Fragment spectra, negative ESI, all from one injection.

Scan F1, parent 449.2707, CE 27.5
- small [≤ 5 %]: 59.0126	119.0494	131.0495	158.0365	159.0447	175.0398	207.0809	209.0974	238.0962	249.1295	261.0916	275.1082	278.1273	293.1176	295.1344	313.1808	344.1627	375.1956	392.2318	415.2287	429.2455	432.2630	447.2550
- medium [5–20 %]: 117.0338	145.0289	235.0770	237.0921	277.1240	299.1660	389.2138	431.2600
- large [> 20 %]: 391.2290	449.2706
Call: Mass differences fit H2O to 431.2600. Likely formula C29H38O4 ([M-H]-, ion C29H37O4-). Confidence 0.89.

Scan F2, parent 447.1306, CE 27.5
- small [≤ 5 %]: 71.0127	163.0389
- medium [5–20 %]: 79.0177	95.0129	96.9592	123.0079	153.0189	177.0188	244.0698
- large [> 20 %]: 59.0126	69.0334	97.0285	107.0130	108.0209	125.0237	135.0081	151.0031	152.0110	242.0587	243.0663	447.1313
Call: Low-mass fragments fit 108.0209 C4H2N3O-. Candidate ion formulas, none certain: C23H19N4O6- (score 0.35, explains 93%).

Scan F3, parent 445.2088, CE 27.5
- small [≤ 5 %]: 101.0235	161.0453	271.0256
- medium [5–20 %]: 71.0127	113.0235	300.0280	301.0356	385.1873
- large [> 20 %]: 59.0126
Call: Candidate ion formulas, none certain: C22H29N4O6- (score 0.26, explains 77%).

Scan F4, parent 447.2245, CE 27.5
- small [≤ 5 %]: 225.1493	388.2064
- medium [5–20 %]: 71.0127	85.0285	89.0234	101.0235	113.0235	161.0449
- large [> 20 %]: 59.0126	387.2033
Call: Mass differences fit C2H4O2 to 387.2033. Candidate ion formulas, none certain: C22H31N4O6- (score 0.36, explains 94%).

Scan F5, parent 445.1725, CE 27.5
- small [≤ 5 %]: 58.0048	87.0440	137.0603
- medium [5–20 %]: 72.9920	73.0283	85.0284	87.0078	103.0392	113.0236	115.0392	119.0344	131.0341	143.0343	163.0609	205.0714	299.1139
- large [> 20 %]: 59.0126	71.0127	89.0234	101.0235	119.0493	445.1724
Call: Mass differences fit C6H10O4 to 299.1139. Candidate ion formulas, none certain: C21H25N4O7- (score 0.37, explains 92%).

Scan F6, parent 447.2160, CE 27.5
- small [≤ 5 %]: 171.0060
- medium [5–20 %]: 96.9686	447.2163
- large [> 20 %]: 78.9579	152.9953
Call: Probably LPA 18:3;O, C21H37O8P, as [M-H]-. Confidence 0.80.

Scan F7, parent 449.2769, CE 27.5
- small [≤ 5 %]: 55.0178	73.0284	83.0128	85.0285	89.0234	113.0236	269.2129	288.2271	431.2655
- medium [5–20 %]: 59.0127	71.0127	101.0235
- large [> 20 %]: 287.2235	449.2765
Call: Mass differences fit C6H10O5 to 287.2235. Candidate ion formulas, none certain: C23H37N4O5- (score 0.42, explains 93%).

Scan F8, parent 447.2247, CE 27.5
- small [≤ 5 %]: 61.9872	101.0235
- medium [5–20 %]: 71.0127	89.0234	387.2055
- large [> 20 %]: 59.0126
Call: Candidate ion formulas, none certain: C22H31N4O6- (score 0.33, explains 87%).

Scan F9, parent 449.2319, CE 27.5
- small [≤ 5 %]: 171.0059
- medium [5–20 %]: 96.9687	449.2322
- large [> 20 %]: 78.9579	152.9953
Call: A weak lead: LPA 18:2;O, C21H39O8P, [M-H]-. Confidence 0.94.

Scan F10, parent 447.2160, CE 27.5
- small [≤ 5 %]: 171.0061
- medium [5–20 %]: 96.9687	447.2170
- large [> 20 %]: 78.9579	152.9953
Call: Probably LPA 18:3;O, C21H37O8P, as [M-H]-. Confidence 0.80.

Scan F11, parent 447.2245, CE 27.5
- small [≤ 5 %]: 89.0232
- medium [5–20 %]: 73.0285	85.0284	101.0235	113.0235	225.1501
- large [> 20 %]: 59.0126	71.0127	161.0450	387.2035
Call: Mass differences fit C2H4O2 to 387.2035. Candidate ion formulas, none certain: C22H31N4O6- (score 0.29, explains 95%).

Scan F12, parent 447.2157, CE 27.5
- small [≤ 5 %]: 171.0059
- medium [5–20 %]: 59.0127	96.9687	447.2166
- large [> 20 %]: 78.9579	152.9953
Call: Probably LPA 18:3;O, C21H37O8P, as [M-H]-. Confidence 0.80.

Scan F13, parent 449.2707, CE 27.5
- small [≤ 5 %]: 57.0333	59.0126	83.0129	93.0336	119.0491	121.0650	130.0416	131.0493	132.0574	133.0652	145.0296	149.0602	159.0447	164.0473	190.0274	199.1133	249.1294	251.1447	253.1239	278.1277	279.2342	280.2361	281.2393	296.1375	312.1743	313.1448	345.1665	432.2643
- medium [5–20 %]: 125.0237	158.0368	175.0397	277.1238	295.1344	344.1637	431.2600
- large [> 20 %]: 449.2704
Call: Mass differences fit H2O to 431.2600. Low-mass fragments fit 130.0416 C7H4N3-.

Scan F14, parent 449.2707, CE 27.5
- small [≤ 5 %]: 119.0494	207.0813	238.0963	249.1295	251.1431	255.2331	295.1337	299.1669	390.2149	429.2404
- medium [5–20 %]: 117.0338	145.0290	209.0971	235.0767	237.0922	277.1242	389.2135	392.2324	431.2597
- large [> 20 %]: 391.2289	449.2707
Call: Mass differences fit H2O to 431.2597. Likely formula C29H38O4 ([M-H]-, ion C29H37O4-). Confidence 0.89.

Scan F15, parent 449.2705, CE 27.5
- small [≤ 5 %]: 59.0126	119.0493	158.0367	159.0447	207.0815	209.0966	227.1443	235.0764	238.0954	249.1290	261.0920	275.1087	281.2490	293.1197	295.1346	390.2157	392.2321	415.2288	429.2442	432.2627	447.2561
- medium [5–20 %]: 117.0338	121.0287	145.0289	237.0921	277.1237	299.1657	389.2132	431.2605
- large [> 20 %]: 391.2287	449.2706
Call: Mass differences fit H2O to 431.2605. Likely formula C29H38O4 ([M-H]-, ion C29H37O4-). Confidence 0.89.

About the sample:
Study organism: Michelia maudiae
MS platform: Q Exactive
Title: Reference metabolome of Michelia maudiae, several tissues, redundant spectra removed
